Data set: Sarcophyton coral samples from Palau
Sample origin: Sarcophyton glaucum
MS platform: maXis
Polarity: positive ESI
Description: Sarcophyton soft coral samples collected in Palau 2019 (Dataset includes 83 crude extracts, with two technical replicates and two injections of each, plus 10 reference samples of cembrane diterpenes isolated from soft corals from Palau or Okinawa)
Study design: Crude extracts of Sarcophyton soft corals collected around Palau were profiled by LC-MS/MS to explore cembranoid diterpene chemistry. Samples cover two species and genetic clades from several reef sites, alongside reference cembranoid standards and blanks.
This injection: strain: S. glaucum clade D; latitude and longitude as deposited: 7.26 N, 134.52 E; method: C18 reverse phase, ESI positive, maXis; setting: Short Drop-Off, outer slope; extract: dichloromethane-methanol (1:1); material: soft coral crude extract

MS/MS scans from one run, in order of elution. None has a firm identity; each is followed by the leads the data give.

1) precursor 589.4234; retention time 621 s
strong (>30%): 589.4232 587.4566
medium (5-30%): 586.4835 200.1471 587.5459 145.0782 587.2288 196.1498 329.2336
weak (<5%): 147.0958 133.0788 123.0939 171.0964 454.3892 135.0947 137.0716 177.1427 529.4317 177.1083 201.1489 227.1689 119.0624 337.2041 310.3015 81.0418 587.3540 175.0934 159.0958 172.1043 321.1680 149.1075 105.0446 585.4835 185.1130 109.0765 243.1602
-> Fragments with one fitting formula: 149.1075 C9H13N2+, 109.0765 C6H9N2+, 105.0446 C6H5N2+.

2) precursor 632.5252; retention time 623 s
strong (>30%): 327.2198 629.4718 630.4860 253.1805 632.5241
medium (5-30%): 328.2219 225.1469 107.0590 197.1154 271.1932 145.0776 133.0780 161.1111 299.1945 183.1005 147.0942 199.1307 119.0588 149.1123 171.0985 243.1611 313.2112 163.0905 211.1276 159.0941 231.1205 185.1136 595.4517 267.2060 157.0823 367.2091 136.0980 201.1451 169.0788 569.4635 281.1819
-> Not annotated.

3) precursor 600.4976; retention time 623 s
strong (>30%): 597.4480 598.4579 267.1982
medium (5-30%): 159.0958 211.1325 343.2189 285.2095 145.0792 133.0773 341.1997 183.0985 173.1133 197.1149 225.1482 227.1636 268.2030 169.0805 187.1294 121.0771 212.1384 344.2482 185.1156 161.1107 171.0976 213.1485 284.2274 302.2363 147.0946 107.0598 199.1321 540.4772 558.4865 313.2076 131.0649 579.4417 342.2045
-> Fragments with one fitting formula: 107.0598 C6H7N2+.

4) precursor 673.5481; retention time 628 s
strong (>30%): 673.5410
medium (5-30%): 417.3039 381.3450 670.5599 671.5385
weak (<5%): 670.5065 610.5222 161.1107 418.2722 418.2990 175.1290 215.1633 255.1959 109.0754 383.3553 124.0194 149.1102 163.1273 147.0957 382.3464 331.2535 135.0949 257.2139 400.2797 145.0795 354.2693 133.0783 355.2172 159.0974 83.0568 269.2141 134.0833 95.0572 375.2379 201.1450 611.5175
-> No annotation.

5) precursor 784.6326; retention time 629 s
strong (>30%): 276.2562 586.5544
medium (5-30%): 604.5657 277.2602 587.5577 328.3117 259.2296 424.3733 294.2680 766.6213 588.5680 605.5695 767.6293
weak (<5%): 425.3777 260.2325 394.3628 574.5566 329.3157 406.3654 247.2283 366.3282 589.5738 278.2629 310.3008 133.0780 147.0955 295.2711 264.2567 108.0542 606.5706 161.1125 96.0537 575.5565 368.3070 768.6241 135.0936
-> Precursor loses H2O to 766.6213, C6H12O6 to 604.5657.

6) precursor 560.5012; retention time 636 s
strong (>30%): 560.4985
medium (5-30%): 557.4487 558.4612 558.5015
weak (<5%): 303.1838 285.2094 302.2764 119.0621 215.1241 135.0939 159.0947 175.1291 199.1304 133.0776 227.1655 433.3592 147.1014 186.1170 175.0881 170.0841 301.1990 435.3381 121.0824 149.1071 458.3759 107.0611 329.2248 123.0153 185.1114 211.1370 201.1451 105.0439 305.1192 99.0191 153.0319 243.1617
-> Fragments with one fitting formula: 149.1071 C9H13N2+, 147.1014 C7H15O3+, 99.0191 C3H3N2O2+.

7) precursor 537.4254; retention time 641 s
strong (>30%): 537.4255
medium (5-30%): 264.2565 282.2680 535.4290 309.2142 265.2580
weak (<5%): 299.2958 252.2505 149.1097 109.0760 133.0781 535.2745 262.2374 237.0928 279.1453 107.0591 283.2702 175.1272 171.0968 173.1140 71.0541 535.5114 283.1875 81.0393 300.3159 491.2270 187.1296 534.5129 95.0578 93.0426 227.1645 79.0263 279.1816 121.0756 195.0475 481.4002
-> Fragments with one fitting formula: 109.0760 C6H9N2+.

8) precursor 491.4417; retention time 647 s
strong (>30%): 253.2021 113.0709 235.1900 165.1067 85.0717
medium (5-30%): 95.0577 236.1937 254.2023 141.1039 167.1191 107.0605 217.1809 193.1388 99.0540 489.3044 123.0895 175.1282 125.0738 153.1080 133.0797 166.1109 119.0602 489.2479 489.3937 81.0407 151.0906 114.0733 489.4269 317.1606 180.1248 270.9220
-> Fragments with one fitting formula: 119.0602 C7H7N2+, 113.0709 C5H9N2O+, 107.0605 C6H7N2+.

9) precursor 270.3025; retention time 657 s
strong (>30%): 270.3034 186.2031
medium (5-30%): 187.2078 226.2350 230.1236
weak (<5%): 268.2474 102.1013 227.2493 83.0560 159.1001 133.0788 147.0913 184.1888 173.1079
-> Not annotated.

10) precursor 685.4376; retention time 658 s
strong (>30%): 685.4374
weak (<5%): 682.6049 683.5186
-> Ion formula C42H63NaO4P+; adduct and structure open. This ion alone may not settle the call.

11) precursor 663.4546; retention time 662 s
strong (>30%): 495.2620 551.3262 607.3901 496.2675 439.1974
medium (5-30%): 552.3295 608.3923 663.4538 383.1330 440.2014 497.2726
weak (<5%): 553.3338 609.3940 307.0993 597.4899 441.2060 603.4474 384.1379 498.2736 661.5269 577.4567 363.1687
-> Precursor loses C4H8 to 607.3901. Ion formula C42H64O4P+; adduct and structure open. A better scan would help confirm this.

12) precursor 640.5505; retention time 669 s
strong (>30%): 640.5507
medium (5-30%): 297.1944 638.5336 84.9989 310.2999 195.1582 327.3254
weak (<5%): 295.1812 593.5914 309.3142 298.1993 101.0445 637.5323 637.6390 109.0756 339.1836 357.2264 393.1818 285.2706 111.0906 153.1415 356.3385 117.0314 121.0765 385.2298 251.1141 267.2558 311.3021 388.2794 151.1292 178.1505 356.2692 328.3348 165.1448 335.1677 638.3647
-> Fragments with one fitting formula: 109.0756 C6H9N2+.

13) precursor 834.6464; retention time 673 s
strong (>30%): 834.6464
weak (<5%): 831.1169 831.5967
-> Ion formula probably C47H89NNaO9+. This ion alone may not settle the call.

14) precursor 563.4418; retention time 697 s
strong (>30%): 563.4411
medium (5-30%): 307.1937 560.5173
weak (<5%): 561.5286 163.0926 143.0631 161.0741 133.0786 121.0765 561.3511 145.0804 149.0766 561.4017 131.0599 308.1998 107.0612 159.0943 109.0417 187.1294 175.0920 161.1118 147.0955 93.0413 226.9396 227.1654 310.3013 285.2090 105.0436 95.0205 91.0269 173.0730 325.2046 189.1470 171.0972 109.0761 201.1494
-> Fragments with one fitting formula: 109.0761 C6H9N2+.

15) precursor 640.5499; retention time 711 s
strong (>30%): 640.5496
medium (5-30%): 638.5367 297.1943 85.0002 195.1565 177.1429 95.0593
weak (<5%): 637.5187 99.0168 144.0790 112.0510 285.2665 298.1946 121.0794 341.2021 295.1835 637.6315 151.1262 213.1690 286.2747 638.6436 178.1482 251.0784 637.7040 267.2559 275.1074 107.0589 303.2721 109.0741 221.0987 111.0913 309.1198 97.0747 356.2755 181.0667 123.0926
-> Fragments with one fitting formula: 112.0510 C4H6N3O+, 111.0913 C6H11N2+.
